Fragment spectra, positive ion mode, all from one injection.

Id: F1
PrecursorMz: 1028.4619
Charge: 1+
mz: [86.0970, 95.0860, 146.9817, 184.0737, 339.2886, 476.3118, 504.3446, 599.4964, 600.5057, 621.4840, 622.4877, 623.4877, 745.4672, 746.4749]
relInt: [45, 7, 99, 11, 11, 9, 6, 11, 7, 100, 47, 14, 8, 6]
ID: By mass alone: 95.0860 C7H11+, 86.0970 C5H12N+. Retention time: 65.8 min.

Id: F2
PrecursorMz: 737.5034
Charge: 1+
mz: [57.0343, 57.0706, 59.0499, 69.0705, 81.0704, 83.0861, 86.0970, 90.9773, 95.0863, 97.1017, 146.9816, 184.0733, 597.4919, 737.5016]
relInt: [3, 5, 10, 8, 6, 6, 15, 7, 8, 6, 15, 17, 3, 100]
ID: By mass alone: 97.1017 C7H13+, 95.0863 C7H11+, 86.0970 C5H12N+, 83.0861 C6H11+, 81.0704 C6H9+, 69.0705 C5H9+. Retention time: 65.9 min.

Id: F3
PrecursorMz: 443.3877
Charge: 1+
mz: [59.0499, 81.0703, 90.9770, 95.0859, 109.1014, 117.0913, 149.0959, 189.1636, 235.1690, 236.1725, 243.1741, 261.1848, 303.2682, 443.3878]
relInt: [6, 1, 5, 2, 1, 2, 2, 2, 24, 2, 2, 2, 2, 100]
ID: Likely formula C30H50O2 ([M+H]+, ion C30H51O2+). Estimated probability 0.79. Retention time: 64.8 min.
Peak assignments: 443.3878 C30H51O2+ (precursor) | 303.2682 C21H35O+ | 261.1848 C17H25O2+ | 243.1741 C17H23O+ | 235.1690 C15H23O2+ | 189.1636 C14H21+ | 149.0959 C10H13O+ | 117.0913 C6H13O2+ | 109.1014 C8H13+ | 95.0859 C7H11+ | 81.0703 C6H9+ | 59.0499 C3H7O+

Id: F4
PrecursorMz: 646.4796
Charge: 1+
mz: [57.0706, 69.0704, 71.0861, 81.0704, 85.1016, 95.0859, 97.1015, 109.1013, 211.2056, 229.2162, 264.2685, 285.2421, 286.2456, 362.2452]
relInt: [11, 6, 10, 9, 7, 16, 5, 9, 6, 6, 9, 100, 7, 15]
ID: Ion formula probably C35H69NO7P+. Retention time: 64.7 min.

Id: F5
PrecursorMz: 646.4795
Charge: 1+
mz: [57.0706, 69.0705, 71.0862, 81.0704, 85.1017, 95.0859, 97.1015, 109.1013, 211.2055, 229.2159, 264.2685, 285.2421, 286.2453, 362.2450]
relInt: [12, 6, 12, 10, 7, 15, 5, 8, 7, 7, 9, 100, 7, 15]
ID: Ion formula probably C35H69NO7P+. Retention time: 65.3 min.

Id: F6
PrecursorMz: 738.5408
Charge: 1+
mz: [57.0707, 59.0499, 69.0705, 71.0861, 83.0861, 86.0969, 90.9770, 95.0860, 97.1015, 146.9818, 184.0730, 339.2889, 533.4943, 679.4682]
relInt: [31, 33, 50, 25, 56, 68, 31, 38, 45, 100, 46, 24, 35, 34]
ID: Likely formula C40H78NO7P ([M+Na]+, ion C40H78NNaO7P+). Class: Glycerophospholipids. Estimated probability 0.89. Retention time: 65.9 min.
Peak assignments: 679.4682 C37H69NaO7P+ | 533.4943 C35H65O3+ | 339.2889 C19H40NaO3+ | 146.9818 C2H5NaO4P+ | 97.1015 C7H13+ | 95.0860 C7H11+ | 86.0969 C5H12N+ | 83.0861 C6H11+ | 71.0861 C5H11+ | 69.0705 C5H9+ | 59.0499 C3H7O+ | 57.0707 C4H9+

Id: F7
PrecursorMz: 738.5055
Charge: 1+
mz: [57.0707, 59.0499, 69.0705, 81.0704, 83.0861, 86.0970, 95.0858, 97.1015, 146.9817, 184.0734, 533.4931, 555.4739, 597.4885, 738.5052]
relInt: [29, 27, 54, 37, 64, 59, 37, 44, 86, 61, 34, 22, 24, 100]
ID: Composition C41H73NO8P+; not identified further. Class: Glycerophospholipids. Estimated probability 0.93. Retention time: 66.2 min.
Peak assignments: 738.5052 C41H73NO8P+ (precursor) | 597.4885 C39H65O4+ | 533.4931 C35H65O3+ | 184.0734 C5H15NO4P+ | 97.1015 C7H13+ | 95.0858 C7H11+ | 86.0970 C5H12N+ | 83.0861 C6H11+ | 81.0704 C6H9+ | 69.0705 C5H9+ | 59.0499 C3H7O+ | 57.0707 C4H9+

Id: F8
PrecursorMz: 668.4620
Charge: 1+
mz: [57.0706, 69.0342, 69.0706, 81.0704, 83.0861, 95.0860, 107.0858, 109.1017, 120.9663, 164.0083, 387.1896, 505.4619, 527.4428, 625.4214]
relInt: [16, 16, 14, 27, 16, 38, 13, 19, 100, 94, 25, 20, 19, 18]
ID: Composition C35H68NNaO7P+; not identified further. Class: Glycerophospholipids. Estimated probability 0.96. Retention time: 66.3 min.
Peak assignments: 625.4214 C33H63NaO7P+ | 164.0083 C2H8NNaO4P+ | 109.1017 C8H13+ | 107.0858 C8H11+ | 95.0860 C7H11+ | 83.0861 C6H11+ | 81.0704 C6H9+ | 69.0706 C5H9+ | 69.0342 C4H5O+ | 57.0706 C4H9+

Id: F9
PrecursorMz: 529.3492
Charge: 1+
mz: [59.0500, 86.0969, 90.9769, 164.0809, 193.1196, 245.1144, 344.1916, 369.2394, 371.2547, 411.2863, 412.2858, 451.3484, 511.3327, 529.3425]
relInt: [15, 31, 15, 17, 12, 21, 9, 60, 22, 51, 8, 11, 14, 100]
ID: By mass alone: 86.0969 C5H12N+. Retention time: 64.7 min.

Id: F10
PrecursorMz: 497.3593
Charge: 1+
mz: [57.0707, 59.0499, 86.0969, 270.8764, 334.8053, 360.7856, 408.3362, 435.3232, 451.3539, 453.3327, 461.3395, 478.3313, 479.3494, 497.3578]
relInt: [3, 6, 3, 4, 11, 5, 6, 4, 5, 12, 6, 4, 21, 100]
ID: Mass differences fit H2O to 479.3494, 2 H2O to 461.3395. By mass alone: 86.0969 C5H12N+. Retention time: 64.7 min.

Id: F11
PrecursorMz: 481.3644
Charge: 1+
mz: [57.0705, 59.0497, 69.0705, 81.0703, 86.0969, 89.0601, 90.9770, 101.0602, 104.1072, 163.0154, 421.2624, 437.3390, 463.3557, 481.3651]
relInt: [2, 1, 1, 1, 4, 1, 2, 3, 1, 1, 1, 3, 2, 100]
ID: Mass differences fit H2O to 463.3557. By mass alone: 104.1072 C5H14NO+, 101.0602 C5H9O2+, 89.0601 C4H9O2+, 86.0969 C5H12N+, 81.0703 C6H9+, 69.0705 C5H9+, 59.0497 C3H7O+, 57.0705 C4H9+. Often a marker: 104.1072 (choline), 89.0601 (polyethylene glycol unit); isomers are possible. Retention time: 64.8 min.

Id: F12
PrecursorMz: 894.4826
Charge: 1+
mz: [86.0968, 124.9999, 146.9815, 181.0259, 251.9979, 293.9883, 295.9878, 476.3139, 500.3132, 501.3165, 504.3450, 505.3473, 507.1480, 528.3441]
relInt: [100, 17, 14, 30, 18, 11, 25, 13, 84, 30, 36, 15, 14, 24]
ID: By mass alone: 86.0968 C5H12N+. Retention time: 65.1 min.

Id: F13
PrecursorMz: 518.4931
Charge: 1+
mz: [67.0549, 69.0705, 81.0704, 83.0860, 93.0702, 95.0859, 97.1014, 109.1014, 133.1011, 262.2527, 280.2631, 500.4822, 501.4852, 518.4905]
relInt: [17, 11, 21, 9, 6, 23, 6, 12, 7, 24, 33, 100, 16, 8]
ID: Composition C34H64NO2+; not identified further. Retention time: 66.5 min.

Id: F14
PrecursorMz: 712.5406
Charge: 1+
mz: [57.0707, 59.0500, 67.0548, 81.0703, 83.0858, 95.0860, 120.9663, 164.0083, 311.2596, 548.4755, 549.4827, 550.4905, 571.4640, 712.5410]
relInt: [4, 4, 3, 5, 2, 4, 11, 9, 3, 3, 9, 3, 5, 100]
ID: Mass differences fit C6H10O5 to 550.4905. By mass alone: 95.0860 C7H11+, 83.0858 C6H11+, 81.0703 C6H9+, 67.0548 C5H7+. Retention time: 65.7 min.

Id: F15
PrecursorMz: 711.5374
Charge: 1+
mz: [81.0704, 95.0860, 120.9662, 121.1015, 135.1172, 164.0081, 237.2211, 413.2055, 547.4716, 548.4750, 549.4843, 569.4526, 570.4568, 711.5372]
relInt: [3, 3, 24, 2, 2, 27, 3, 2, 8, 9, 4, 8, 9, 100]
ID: By mass alone: 135.1172 C10H15+, 121.1015 C9H13+, 95.0860 C7H11+, 81.0704 C6H9+. Retention time: 65.6 min.

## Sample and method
Organism or sample type: Bathymodiolus gladius
Mass spectrometer: Q Exactive
Preparation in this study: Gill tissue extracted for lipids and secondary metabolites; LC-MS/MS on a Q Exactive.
Material: gill tissue
Project: Bathymodiolus comp
Keywords: metabolomics
Repository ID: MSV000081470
